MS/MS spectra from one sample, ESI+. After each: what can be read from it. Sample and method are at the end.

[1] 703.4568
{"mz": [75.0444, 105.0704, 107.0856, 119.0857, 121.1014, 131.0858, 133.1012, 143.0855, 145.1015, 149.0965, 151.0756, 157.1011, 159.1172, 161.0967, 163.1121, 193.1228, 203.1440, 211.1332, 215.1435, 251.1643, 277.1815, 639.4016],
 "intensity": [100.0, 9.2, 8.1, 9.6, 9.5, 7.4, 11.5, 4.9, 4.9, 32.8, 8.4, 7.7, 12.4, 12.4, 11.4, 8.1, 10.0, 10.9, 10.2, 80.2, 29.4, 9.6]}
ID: Low-mass fragments fit 163.1121 C11H15O+, 159.1172 C12H15+, 157.1011 C12H13+, 151.0756 C9H11O2+, 149.0965 C10H13O+, 133.1012 C10H13+, 131.0858 C10H11+, 121.1014 C9H13+, 119.0857 C9H11+, 107.0856 C8H11+, 105.0704 C8H9+, 75.0444 C3H7O2+. RT 11.2 min.

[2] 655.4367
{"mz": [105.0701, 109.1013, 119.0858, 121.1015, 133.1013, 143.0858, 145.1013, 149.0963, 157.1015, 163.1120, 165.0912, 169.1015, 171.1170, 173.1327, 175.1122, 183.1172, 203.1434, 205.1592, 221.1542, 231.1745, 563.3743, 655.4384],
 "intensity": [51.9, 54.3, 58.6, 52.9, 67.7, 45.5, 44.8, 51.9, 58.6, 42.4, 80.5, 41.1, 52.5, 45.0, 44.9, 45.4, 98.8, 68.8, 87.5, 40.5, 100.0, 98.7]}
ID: Ion formula probably C43H59O5+. RT 11.5 min.
Annotated peaks: 655.4384: C43H59O5+ (precursor); 563.3743: C36H51O5+ (C7H8 lost); 231.1745: C16H23O+; 221.1542: C14H21O2+; 205.1592: C14H21O+; 203.1434: C14H19O+; 183.1172: C14H15+; 175.1122: C12H15O+; 173.1327: C13H17+; 171.1170: C13H15+; 169.1015: C13H13+; 165.0912: C10H13O2+; 163.1120: C11H15O+; 157.1015: C12H13+; 149.0963: C10H13O+; 145.1013: C11H13+; 143.0858: C11H11+; 133.1013: C10H13+; 121.1015: C9H13+; 119.0858: C9H11+; 109.1013: C8H13+; 105.0701: C8H9+

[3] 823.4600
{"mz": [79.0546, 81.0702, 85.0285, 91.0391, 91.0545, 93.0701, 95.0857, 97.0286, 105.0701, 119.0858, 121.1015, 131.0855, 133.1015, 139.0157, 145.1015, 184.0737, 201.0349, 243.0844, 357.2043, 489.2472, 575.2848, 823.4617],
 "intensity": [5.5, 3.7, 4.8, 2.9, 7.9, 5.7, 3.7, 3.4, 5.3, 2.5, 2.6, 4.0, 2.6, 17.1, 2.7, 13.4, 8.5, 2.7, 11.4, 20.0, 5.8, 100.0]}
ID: Low-mass fragments fit 145.1015 C11H13+, 133.1015 C10H13+, 131.0855 C10H11+, 121.1015 C9H13+, 119.0858 C9H11+, 105.0701 C8H9+, 97.0286 C5H5O2+, 95.0857 C7H11+, 93.0701 C7H9+, 91.0545 C7H7+, 91.0391 C3H7O3+, 85.0285 C4H5O2+, 81.0702 C6H9+, 79.0546 C6H7+. RT 10.8 min.

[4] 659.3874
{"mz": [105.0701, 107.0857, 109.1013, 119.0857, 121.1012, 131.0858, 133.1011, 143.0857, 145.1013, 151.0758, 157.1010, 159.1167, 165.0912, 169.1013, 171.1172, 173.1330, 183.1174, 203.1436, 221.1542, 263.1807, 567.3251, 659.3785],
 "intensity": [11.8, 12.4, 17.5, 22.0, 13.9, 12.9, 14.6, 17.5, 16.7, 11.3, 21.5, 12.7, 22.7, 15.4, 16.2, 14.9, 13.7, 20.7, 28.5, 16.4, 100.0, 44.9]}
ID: Low-mass fragments fit 173.1330 C13H17+, 171.1172 C13H15+, 169.1013 C13H13+, 159.1167 C12H15+, 157.1010 C12H13+, 151.0758 C9H11O2+, 145.1013 C11H13+, 143.0857 C11H11+, 133.1011 C10H13+, 131.0858 C10H11+, 121.1012 C9H13+, 119.0857 C9H11+, 109.1013 C8H13+, 107.0857 C8H11+, 105.0701 C8H9+. RT 11.5 min.

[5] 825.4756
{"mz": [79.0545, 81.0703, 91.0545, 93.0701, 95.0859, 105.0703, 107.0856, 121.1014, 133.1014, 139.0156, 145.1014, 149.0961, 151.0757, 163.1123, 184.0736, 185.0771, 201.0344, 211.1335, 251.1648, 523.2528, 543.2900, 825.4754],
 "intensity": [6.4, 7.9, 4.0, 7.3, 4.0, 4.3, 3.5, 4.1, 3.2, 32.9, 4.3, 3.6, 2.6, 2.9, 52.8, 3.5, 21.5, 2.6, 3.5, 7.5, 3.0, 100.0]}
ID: Low-mass fragments fit 163.1123 C11H15O+, 149.0961 C10H13O+, 145.1014 C11H13+, 133.1014 C10H13+, 121.1014 C9H13+, 107.0856 C8H11+, 105.0703 C8H9+, 95.0859 C7H11+, 93.0701 C7H9+, 91.0545 C7H7+, 81.0703 C6H9+, 79.0545 C6H7+. RT 10.9 min.

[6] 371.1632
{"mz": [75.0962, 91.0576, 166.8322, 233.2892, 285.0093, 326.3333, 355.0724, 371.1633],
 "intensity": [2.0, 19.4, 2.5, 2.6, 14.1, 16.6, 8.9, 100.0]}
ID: Likely siloxane background ion. RT 11.5 min.

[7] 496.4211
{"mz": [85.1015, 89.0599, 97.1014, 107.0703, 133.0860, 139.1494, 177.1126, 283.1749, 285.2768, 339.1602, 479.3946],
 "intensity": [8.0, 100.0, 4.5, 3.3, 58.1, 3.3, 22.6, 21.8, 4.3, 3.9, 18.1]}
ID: [M+NH4]+ of C26H54O7; a weak lead is 3,6,9,12,15,18-Hexaoxadotriacontan-1-ol, CCCCCCCCCCCCCCOCCOCCOCCOCCOCCOCCO or something close to it. Class: Organooxygen compounds. RT 11.3 min.
Candidates for C26H54O7 [M+NH4]+, with the chance of each: 3,6,9,12,15,18-Hexaoxadotriacontan-1-ol, CCCCCCCCCCCCCCOCCOCCOCCOCCOCCOCCO 0.59; something else 0.41
Annotated peaks: 479.3946: C26H55O7+ (NH3 lost); 283.1749: C12H27O7+; 97.1014: C7H13+; 85.1015: C6H13+

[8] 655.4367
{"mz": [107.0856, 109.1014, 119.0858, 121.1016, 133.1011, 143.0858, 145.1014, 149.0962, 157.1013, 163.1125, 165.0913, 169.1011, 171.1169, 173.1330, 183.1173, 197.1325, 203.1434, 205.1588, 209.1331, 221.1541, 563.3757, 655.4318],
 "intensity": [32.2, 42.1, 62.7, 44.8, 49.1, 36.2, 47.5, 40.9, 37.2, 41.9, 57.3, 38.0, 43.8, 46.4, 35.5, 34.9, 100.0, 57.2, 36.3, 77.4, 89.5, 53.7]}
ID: Ranked ion formulas (unconfirmed): C43H59O5+, score 0.67. Top candidate: [M+H]+ of C43H58O5. If C43H59O5+: assigned ions: 563.3757 C36H51O5+, 221.1541 C14H21O2+, 209.1331 C16H17+, 205.1588 C14H21O+, 203.1434 C14H19O+, 197.1325 C15H17+, 183.1173 C14H15+, 173.1330 C13H17+, 171.1169 C13H15+, 169.1011 C13H13+, 165.0913 C10H13O2+, 163.1125 C11H15O+, 157.1013 C12H13+, 149.0962 C10H13O+, 145.1014 C11H13+, 143.0858 C11H11+, 133.1011 C10H13+, 121.1016 C9H13+, 119.0858 C9H11+, 109.1014 C8H13+, 107.0856 C8H11+. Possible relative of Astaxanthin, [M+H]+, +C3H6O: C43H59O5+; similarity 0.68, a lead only. RT 11.4 min.

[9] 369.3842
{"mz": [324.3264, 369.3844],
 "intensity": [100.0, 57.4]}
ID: [M+H]+ of C23H48N2O; probably Stearamidopropyl dimethylamine, CCCCCCCCCCCCCCCCCC(=O)NCCCN(C)C or a near isomer. Class: Fatty Acyls. RT 11.6 min.
Candidates for C23H48N2O [M+H]+, with the chance of each: Stearamidopropyl dimethylamine, CCCCCCCCCCCCCCCCCC(=O)NCCCN(C)C 0.74; something else 0.26
Annotated peaks: 369.3844: C23H49N2O+ (precursor); 324.3264: C21H42NO+ (C2H7N lost)

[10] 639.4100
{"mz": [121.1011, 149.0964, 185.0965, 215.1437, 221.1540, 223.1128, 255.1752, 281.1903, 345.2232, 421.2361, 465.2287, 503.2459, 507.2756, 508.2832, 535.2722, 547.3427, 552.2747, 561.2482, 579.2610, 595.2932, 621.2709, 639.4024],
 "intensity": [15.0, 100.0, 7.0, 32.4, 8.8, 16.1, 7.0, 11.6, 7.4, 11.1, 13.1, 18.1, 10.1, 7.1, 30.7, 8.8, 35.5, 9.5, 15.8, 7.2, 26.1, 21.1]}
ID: Low-mass fragments fit 149.0964 C10H13O+, 121.1011 C9H13+. RT 11.5 min.

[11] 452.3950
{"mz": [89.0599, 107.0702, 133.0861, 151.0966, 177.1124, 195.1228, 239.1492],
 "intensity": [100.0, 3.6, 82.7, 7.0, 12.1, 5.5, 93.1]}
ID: [M+NH4]+ of C24H50O6; probably CCCCCCCCCCCCCCOCCOCCOCCOCCOCCO or a near isomer. Class: Organooxygen compounds. RT 11.2 min.
Candidates for C24H50O6 [M+NH4]+, with the chance of each: CCCCCCCCCCCCCCOCCOCCOCCOCCOCCO 0.75; something else 0.25
Annotated peaks: 239.1492: C10H23O6+; 195.1228: C8H19O5+; 151.0966: C6H15O4+

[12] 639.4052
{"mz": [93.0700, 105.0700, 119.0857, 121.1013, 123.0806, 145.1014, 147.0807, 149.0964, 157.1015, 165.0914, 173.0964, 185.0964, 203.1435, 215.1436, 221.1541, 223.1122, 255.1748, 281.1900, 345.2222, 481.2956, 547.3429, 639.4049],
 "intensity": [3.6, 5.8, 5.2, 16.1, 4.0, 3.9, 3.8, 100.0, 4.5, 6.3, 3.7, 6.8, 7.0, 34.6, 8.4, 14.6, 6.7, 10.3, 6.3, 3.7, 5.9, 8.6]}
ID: Ion formula probably C42H55O5+. RT 11.6 min.
Annotated peaks: 639.4049: C42H55O5+ (precursor); 547.3429: C35H47O5+ (C7H8 lost); 345.2222: C25H29O+; 281.1900: C20H25O+; 255.1748: C18H23O+; 223.1122: C16H15O+; 221.1541: C14H21O2+; 215.1436: C15H19O+; 203.1435: C14H19O+; 185.0964: C13H13O+; 165.0914: C10H13O2+; 157.1015: C12H13+; 149.0964: C10H13O+; 121.1013: C9H13+; 119.0857: C9H11+; 105.0700: C8H9+

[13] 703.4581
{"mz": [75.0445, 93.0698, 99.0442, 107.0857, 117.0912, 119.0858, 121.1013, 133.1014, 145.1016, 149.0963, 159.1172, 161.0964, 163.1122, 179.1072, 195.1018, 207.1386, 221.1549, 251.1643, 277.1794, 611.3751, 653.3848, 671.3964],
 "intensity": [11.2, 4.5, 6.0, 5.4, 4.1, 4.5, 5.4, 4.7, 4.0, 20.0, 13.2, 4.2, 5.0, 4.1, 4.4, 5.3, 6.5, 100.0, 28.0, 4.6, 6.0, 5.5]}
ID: Low-mass fragments fit 163.1122 C11H15O+, 159.1172 C12H15+, 149.0963 C10H13O+, 121.1013 C9H13+, 107.0857 C8H11+, 99.0442 C5H7O2+, 75.0445 C3H7O2+. Ranked ion formulas (unconfirmed): C44H63O7+, score 0.46. RT 11.1 min.

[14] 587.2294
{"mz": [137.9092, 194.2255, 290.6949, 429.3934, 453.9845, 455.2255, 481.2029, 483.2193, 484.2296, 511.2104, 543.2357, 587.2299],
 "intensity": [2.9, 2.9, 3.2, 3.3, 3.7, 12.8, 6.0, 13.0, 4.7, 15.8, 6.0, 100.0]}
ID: Ion formula probably C35H31N4O5+. This scan alone may not settle the call. RT 11.5 min.

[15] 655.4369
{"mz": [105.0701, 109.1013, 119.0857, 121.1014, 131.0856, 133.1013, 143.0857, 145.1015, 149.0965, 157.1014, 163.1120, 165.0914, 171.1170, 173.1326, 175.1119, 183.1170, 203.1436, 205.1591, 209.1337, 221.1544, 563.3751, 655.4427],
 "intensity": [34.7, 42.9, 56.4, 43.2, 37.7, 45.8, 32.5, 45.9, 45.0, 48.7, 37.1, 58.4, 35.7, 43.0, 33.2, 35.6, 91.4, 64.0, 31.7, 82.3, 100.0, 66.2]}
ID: Ranked ion formulas (unconfirmed): C43H59O5+, score 0.61. Top candidate: [M+H]+ of C43H58O5. If C43H59O5+: main product ions: 563.3751 C36H51O5+, 221.1544 C14H21O2+, 205.1591 C14H21O+, 203.1436 C14H19O+, 183.1170 C14H15+, 175.1119 C12H15O+, 173.1326 C13H17+, 171.1170 C13H15+, 165.0914 C10H13O2+, 163.1120 C11H15O+, 157.1014 C12H13+, 149.0965 C10H13O+, 145.1015 C11H13+, 143.0857 C11H11+, 133.1013 C10H13+, 131.0856 C10H11+, 121.1014 C9H13+, 119.0857 C9H11+, 109.1013 C8H13+, 105.0701 C8H9+. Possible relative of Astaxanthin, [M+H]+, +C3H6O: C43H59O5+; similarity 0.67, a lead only. RT 11.0 min.

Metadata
Source: Pseudo-nitzschia hasleana
Instrument: Q-Exactive
Study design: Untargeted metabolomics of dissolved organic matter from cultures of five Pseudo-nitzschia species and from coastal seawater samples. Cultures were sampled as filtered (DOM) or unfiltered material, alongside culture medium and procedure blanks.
This injection: material: culture dissolved organic matter; extract: unfiltered
Data set: Pseudonitzschia Metabolomes
